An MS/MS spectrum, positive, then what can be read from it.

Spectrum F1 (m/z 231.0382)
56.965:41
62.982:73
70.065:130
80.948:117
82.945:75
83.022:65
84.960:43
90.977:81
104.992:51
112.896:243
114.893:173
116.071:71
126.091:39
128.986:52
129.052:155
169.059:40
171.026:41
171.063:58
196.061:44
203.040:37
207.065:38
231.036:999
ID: No confident match or formula. Eluted at 0.3 min.

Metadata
Organism or sample type: Homo sapiens
Acquired on: Q Exactive
Study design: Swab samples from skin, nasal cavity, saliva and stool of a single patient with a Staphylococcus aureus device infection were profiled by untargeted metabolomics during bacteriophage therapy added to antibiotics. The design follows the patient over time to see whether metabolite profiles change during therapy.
Extract: ethanol-water (1:1)
Method: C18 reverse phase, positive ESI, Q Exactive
Material: skin swab
Treatment: bacteriophage therapy with antibiotics
Time: day 25
Clinical group: Staphylococcus aureus device infection
Data set: Bacteriophage
